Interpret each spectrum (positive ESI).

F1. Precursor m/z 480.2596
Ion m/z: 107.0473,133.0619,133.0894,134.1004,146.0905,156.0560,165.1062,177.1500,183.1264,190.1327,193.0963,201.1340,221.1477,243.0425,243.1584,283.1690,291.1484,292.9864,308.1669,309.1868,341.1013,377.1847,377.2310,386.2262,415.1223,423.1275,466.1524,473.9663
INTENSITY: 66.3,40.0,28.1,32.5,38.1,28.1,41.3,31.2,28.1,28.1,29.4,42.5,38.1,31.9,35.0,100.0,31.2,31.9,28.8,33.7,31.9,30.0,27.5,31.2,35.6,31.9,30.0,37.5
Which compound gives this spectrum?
Tentative composition C25H38NO8+. This spectrum alone may not be enough to confirm it. Much of the strong signal is not assigned to this ion. Elutes at 3.8 min.

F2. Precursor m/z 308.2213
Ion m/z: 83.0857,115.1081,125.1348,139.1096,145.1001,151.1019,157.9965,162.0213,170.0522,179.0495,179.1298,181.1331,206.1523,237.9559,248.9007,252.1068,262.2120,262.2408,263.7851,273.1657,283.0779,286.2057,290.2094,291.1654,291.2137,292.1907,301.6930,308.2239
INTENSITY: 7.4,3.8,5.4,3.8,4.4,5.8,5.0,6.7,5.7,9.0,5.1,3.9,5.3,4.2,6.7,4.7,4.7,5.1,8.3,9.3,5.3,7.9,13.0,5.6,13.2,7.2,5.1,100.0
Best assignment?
Tentative composition C18H30NO3+. A better scan would help confirm this. Elutes at 3.8 min.

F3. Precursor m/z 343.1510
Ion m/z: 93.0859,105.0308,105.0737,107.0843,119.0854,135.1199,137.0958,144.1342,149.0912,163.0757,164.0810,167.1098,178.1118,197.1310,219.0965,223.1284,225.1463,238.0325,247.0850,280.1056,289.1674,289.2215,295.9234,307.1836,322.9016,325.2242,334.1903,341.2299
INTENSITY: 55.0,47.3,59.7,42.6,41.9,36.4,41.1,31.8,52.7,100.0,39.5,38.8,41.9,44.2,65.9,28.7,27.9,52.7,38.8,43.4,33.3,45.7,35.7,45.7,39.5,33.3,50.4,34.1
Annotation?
Tentative composition C20H23O5+. A better scan would help confirm this. Much of the strong signal is not assigned to this ion. Elutes at 4.0 min.

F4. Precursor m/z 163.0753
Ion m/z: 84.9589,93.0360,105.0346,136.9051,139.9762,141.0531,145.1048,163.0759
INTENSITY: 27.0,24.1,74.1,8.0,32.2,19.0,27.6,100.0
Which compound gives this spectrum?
Tentative composition C10H11O2+. Elutes at 4.2 min.

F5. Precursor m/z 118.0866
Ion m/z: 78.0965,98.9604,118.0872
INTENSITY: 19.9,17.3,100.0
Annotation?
Tentative composition C5H12NO2+. A better scan would help confirm this. Elutes at 3.8 min.

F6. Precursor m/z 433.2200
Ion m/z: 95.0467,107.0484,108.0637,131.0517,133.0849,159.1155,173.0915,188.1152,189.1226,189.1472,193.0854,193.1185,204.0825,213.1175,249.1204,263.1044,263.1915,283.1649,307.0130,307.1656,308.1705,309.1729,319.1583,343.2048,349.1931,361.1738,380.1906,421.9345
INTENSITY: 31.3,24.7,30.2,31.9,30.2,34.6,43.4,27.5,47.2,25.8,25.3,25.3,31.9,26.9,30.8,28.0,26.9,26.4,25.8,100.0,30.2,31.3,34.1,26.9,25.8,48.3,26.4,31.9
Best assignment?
Tentative composition C24H33O7+. A better scan would help confirm this. Much of the strong signal is not assigned to this ion. Elutes at 3.7 min.

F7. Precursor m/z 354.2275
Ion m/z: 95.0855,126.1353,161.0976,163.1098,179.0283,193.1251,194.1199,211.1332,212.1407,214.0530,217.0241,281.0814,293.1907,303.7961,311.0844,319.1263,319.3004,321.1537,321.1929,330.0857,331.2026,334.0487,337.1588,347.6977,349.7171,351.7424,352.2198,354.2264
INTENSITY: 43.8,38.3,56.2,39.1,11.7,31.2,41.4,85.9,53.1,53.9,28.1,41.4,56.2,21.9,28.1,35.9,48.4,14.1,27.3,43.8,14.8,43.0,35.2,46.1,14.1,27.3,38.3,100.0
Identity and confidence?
Tentative composition C19H32NO5+. Much of the strong signal is not assigned to this ion. Elutes at 3.6 min.

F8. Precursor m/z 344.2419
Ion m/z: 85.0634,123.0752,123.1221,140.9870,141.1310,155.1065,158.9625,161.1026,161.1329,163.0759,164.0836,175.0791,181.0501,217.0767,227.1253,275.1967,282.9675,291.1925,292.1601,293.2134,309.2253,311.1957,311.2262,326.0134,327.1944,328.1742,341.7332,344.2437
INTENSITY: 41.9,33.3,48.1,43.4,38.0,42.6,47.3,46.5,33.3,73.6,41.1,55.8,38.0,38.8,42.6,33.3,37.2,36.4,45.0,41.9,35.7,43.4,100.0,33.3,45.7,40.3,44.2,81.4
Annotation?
Tentative composition C18H34NO5+. A better scan would help confirm this. Much of the strong signal is not assigned to this ion. Elutes at 3.9 min.

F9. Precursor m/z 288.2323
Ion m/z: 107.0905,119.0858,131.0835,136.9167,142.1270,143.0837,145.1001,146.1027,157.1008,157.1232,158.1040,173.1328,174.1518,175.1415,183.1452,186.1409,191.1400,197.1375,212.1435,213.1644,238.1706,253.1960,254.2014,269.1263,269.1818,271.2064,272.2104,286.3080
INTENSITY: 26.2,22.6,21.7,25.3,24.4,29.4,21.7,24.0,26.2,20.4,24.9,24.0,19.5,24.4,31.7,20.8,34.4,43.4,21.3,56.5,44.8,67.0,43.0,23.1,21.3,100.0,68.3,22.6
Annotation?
Tentative composition C19H30NO+. Much of the strong signal is not assigned to this ion. Elutes at 4.2 min.

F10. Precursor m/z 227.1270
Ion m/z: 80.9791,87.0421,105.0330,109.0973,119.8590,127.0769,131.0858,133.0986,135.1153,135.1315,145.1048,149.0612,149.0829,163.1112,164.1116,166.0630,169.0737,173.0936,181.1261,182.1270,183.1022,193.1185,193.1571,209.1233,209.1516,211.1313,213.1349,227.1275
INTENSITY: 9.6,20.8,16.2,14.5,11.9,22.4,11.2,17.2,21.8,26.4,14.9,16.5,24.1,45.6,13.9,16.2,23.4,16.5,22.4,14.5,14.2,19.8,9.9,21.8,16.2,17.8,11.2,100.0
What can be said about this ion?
Tentative composition C12H19O4+. Much of the strong signal is not assigned to this ion. Elutes at 3.8 min.

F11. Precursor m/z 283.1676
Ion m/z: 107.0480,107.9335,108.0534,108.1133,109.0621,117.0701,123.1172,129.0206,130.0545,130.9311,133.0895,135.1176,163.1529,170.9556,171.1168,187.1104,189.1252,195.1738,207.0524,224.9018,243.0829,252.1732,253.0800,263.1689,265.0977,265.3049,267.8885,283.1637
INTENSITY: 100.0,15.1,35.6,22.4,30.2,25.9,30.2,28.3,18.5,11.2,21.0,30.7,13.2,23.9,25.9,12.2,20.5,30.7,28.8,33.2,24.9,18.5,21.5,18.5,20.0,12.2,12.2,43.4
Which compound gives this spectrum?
Tentative composition C19H23O2+. A better scan would help confirm this. Much of the strong signal is not assigned to this ion. Elutes at 3.7 min.

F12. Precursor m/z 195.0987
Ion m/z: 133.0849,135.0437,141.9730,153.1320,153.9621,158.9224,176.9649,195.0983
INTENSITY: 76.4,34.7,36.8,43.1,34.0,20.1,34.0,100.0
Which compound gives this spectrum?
Composition C9H16NaO3+; not identified further. Another ion of the same compound would help confirm this. Elutes at 3.9 min.

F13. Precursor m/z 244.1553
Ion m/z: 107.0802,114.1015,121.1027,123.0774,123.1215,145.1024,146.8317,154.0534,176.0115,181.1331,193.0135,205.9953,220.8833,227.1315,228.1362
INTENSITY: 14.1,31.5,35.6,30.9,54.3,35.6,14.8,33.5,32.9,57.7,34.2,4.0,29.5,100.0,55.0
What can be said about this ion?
Composition C12H22NO4+; not identified further. A better scan would help confirm this. Much of the strong signal is not assigned to this ion. Elutes at 3.8 min.

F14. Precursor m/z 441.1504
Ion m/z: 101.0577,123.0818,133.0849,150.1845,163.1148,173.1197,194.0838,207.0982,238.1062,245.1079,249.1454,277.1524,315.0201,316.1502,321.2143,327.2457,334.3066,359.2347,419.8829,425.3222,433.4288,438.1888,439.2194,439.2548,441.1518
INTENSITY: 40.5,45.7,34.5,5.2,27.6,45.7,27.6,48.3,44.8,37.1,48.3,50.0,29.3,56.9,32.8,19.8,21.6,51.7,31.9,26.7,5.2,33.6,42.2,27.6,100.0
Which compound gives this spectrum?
Tentative composition C22H26NaO8+. Another ion of the same compound would help confirm this. Elutes at 3.8 min.

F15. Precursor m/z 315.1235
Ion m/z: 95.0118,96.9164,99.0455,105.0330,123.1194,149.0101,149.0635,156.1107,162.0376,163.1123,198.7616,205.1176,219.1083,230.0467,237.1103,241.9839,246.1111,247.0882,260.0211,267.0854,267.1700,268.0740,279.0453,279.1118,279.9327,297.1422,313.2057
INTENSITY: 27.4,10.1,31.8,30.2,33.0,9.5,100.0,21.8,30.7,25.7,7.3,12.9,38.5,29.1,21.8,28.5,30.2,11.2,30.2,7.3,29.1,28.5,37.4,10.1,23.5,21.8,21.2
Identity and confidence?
Tentative composition C18H19O5+. A better scan would help confirm this. Much of the strong signal is not assigned to this ion. Elutes at 3.7 min.

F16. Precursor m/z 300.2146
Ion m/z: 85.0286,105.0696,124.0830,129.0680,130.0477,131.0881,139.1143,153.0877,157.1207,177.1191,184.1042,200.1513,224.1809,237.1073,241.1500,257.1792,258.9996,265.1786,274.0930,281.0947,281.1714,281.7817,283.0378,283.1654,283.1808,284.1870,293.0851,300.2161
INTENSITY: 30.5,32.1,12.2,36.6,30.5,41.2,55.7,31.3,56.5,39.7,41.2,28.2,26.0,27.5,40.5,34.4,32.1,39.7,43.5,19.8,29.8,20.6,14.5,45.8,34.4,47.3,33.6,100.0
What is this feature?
Tentative composition C16H30NO4+. A better scan would help confirm this. Much of the strong signal is not assigned to this ion. Elutes at 3.8 min.

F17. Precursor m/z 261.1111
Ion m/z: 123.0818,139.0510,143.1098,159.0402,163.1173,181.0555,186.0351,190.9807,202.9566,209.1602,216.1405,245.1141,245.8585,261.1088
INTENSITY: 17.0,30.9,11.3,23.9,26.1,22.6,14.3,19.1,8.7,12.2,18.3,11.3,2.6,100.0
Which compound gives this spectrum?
Tentative composition C13H18NaO4+. A better scan would help confirm this. Elutes at 4.1 min.

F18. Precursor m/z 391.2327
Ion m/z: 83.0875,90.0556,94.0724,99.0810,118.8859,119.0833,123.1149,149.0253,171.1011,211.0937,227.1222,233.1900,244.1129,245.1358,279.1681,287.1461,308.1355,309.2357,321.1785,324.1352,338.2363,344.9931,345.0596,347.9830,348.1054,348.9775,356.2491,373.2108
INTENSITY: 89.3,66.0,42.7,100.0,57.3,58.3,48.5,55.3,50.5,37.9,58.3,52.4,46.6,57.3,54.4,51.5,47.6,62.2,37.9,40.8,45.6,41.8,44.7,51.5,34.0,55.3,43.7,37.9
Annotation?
Tentative composition C20H33F2O5+. A better scan would help confirm this. Much of the strong signal is not assigned to this ion. Elutes at 4.1 min.

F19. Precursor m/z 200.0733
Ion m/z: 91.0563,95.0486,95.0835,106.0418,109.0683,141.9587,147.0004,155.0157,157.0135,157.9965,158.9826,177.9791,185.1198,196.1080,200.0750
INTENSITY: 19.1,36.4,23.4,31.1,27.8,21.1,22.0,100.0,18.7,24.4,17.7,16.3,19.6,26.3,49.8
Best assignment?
Tentative composition C9H14NO2S+. Elutes at 4.0 min.

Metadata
Source: Homo sapiens
Mass spectrometer: maXis
Study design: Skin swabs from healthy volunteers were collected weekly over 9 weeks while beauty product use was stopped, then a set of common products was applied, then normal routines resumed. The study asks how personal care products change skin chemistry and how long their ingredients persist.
Run details: method: C18 positive ESI, maXis Q-TOF; time: week 8; treatment: personal products resumed; material: skin swab, Armpit; clinical group: healthy
Dataset: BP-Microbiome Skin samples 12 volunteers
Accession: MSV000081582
